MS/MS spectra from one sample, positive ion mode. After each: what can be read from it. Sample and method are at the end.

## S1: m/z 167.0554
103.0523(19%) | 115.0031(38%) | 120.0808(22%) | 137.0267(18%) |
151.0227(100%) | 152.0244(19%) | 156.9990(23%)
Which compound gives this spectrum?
Not annotated. Eluted at 324 s.

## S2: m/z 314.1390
111.0418(5%) | 144.0645(4%) | 184.1093(3%) | 212.1079(13%) [C14H14NO+] |
216.1290(4%) | 225.0412(7%) | 268.0010(3%) | 268.0967(100%) [C16H14NO3+ (loss of C2H6O)] |
269.1001(22%) | 286.1077(44%) [C16H16NO4+ (loss of C2H4)]
Best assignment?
Likely Coumarin 314, CCOC(=O)c1cc2cc3c4c(c2oc1=O)CCCN4CCC3 (C18H19NO4, [M+H]+). Likely class: Coumarins and derivatives. Confidence 0.88. Eluted at 468 s.
Candidates for C18H19NO4 [M+H]+, with the chance of each: Coumarin 314, CCOC(=O)c1cc2cc3c4c(c2oc1=O)CCCN4CCC3, p=88%; none of these, p=12%

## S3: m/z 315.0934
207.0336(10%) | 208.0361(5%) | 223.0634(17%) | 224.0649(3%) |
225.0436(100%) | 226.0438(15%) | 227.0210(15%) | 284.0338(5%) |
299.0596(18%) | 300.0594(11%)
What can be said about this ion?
Likely siloxane background ion. Confidence 0.95. Eluted at 475 s.

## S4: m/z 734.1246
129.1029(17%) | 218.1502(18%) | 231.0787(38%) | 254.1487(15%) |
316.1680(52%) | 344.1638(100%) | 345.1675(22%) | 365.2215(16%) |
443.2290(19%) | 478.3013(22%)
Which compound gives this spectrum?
Small ions: 129.1029 C6H13N2O+. Eluted at 491 s.

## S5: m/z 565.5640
211.1367(8%) | 281.2993(9%) | 282.2805(100%) [C18H36NO+] | 283.2797(28%) |
299.3028(12%) | 300.3079(7%) | 310.3107(73%) [C20H40NO+] | 311.3174(14%) |
327.3361(24%) [C20H43N2O+] | 328.3435(6%)
What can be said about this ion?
Likely N-[2-(hexadecanoylamino)ethyl]octadecanamide, CCCCCCCCCCCCCCCCCC(=O)NCCNC(=O)CCCCCCCCCCCCCCC or a close isomer (C36H72N2O2, [M+H]+). Confidence 0.72. Eluted at 538 s.
Candidates for C36H72N2O2 [M+H]+, with the chance of each: N-[2-(hexadecanoylamino)ethyl]octadecanamide, CCCCCCCCCCCCCCCCCC(=O)NCCNC(=O)CCCCCCCCCCCCCCC, p=72%; none of these, p=28%

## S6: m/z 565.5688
267.0884(6%) | 281.2961(13%) [C18H37N2+] | 282.2787(100%) [C18H36NO+] | 283.2861(15%) |
299.3108(13%) | 309.3225(15%) | 310.3097(94%) [C20H40NO+] | 311.3134(15%) |
327.3354(22%) [C20H43N2O+] | 328.3394(6%)
Which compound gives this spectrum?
Likely N-[2-(hexadecanoylamino)ethyl]octadecanamide, CCCCCCCCCCCCCCCCCC(=O)NCCNC(=O)CCCCCCCCCCCCCCC or a close isomer (C36H72N2O2, [M+H]+). Confidence 0.72. Eluted at 540 s.
Candidates for C36H72N2O2 [M+H]+, with the chance of each: N-[2-(hexadecanoylamino)ethyl]octadecanamide, CCCCCCCCCCCCCCCCCC(=O)NCCNC(=O)CCCCCCCCCCCCCCC, p=72%; none of these, p=28%

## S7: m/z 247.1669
97.1047(7%) | 107.0613(8%) [C6H7N2+] | 108.0898(6%) | 120.0799(9%) [C8H10N+] |
124.0864(100%) [C6H10N3+] | 125.0890(12%) | 148.0883(13%) | 154.0751(7%) |
165.1134(13%) [C8H13N4+ (loss of C4H6N2)] | 189.1103(7%)
Which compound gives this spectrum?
Tentative composition C12H19N6+. The call may need more than this one scan. Confidence 0.61. Eluted at 549 s.

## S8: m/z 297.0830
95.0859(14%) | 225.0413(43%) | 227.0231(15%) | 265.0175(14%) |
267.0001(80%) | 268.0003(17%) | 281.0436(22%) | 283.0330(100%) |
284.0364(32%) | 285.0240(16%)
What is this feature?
Small ions: 95.0859 C7H11+. Eluted at 550 s.

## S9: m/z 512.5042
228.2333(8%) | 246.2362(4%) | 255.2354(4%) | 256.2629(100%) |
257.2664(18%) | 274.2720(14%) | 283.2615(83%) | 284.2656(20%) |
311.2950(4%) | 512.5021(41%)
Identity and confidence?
The ion is C32H66NO3+. This scan alone may not settle the call. Eluted at 557 s.

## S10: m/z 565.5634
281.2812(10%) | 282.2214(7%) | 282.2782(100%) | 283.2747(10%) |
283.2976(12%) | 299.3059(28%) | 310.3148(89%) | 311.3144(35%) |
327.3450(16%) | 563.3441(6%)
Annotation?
The ion is C36H73N2O2+. This scan alone may not settle the call. Eluted at 575 s.

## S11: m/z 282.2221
134.0967(61%) [C9H12N+] | 135.0996(9%) | 170.0934(4%) | 210.1276(6%) [C15H16N+ (loss of C5H12)] |
211.1351(21%) [C15H17N+•] | 224.1418(3%) | 243.1270(2%) | 282.2211(100%) [C20H28N+ (precursor)]
Which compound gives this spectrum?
Ion C20H28N+, likely [M+H]+ of C20H27N; structure open. This scan alone may not settle the call. Confidence 0.91. Eluted at 591 s.
Candidates for C20H27N [M+H]+, with the chance of each: N-phenyl-4-(2,4,4-trimethylpentan-2-yl)aniline, CC(C)(C)CC(C)(C)c1ccc(Nc2ccccc2)cc1, p=29%; DBDPA, CC(C)(C)c1ccc(Nc2ccc(C(C)(C)C)cc2)cc1, p=3%; none of these, p=68%

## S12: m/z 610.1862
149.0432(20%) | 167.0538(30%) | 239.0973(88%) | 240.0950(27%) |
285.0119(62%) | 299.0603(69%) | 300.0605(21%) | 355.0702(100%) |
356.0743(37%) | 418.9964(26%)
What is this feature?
Likely siloxane background ion. Confidence 0.95. Eluted at 602 s.

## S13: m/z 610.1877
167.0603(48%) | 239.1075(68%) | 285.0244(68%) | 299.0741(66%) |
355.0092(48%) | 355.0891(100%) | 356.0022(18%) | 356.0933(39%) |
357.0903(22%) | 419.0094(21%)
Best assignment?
Likely siloxane background ion. This scan alone may not settle the call. Confidence 0.90. Eluted at 607 s.

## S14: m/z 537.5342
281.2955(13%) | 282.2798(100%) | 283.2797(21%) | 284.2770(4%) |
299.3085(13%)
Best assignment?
Formula candidates: C34H69N2O2+ (38% of fragment height). Eluted at 613 s.

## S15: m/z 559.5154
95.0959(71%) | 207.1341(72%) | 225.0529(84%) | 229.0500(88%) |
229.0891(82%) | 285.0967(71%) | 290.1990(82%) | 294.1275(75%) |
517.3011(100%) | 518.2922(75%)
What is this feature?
Tentative composition C34H68N2NaO2+. This ion alone may not settle the call. Eluted at 613 s.

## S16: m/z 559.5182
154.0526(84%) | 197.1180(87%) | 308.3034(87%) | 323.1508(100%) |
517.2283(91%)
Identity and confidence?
The ion is C34H68N2NaO2+. This ion alone may not settle the call. Eluted at 628 s.

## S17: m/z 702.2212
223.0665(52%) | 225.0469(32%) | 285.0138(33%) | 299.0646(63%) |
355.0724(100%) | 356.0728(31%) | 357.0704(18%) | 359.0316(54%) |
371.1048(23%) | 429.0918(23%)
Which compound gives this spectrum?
Likely siloxane background ion. Confidence 0.95. Eluted at 635 s.

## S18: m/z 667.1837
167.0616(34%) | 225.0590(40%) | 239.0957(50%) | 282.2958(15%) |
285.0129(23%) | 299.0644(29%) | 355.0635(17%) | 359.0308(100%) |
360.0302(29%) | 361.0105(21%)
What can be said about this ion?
No confident match or formula. Eluted at 635 s.

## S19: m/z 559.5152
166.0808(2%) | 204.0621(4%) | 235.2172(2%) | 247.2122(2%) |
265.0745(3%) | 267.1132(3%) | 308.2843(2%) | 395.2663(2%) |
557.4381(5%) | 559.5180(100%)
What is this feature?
The ion is C34H68N2NaO2+. This ion alone may not settle the call. Eluted at 660 s.

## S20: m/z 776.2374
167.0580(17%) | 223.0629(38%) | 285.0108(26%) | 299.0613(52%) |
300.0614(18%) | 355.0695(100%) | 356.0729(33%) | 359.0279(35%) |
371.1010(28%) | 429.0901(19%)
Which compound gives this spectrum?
Likely siloxane background ion. Confidence 0.95. Eluted at 662 s.

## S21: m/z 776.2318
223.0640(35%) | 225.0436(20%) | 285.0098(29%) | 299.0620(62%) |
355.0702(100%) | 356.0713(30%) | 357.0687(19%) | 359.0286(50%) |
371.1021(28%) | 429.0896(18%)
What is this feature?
Likely siloxane background ion. Confidence 0.95. Eluted at 664 s.

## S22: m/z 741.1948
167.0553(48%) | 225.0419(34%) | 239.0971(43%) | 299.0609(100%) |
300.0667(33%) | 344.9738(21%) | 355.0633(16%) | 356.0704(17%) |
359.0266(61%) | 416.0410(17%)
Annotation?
Likely siloxane background ion. Confidence 0.95. Eluted at 665 s.

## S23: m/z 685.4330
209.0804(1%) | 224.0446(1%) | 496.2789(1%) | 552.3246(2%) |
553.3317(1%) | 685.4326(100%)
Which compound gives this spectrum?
The ion is C42H63NaO4P+. This ion alone may not settle the call. Eluted at 668 s.

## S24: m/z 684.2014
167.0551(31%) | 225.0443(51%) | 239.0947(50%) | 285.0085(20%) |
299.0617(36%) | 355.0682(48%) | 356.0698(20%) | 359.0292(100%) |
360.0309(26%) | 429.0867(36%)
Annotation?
Likely siloxane background ion. Confidence 0.95. Eluted at 685 s.

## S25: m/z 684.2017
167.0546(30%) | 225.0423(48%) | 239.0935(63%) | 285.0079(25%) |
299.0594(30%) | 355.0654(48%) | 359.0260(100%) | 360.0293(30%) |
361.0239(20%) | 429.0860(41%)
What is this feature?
Likely siloxane background ion. Confidence 0.95. Eluted at 686 s.

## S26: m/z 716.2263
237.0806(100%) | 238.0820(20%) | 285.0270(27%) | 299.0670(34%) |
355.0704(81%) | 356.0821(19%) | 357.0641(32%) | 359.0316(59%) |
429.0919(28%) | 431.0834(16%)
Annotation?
Likely siloxane background ion. Confidence 0.95. Eluted at 688 s.

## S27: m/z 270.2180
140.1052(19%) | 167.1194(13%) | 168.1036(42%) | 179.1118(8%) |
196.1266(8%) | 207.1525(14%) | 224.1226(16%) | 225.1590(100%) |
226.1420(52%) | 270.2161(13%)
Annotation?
Tentative composition C14H28N3O2+. The call may need more than this one scan. Eluted at 733 s.

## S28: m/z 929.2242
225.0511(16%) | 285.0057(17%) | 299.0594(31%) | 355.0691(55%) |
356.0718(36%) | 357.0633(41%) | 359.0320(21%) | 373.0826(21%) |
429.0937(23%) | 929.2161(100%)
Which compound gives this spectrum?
Likely siloxane background ion. Confidence 0.95. Eluted at 738 s.

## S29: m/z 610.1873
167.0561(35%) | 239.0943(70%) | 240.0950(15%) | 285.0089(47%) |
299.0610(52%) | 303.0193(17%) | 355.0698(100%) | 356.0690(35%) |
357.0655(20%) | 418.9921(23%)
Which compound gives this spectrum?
Likely siloxane background ion. Confidence 0.95. Eluted at 754 s.

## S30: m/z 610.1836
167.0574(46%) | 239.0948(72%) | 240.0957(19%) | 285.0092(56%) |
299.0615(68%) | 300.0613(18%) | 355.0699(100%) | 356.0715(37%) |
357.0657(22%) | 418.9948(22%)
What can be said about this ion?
Likely siloxane background ion. This scan alone may not settle the call. Confidence 0.93. Eluted at 756 s.

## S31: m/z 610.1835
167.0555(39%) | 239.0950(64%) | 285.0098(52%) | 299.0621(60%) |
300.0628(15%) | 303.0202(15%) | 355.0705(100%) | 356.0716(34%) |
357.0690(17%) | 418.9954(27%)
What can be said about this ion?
Likely siloxane background ion. Confidence 0.95. Eluted at 758 s.

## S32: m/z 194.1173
105.0709(12%) [C8H9+ (loss of C3H7NO2)] | 107.0487(36%) [C7H7O+ (loss of C4H9NO)] | 109.0811(7%) | 134.0725(3%) |
135.0449(100%) [C8H7O2+ (loss of C3H9N)] | 136.0467(19%) | 150.1033(4%) | 151.0851(4%) |
192.1301(5%) | 194.1167(19%) [C11H16NO2+ (precursor)]
What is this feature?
Tentative composition C11H16NO2+. This scan alone may not settle the call. Confidence 0.90. Eluted at 784 s.

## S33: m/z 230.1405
107.0600(23%) [C6H7N2+] | 119.9725(5%) | 124.0869(35%) [C6H10N3+] | 131.9724(6%) |
132.9567(5%) | 148.0864(36%) [C8H10N3+ (loss of C4H6N2)] | 149.0807(23%) | 172.0839(6%) |
189.1111(9%) | 230.1395(100%) [C12H16N5+ (precursor)]
Best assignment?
Tentative composition C12H16N5+. This ion alone may not settle the call. Confidence 0.64. Eluted at 788 s.

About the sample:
MS platform: maXis
Run details: method: C18 reversed phase, maXis Q-TOF, ESI positive; run type: blank
Data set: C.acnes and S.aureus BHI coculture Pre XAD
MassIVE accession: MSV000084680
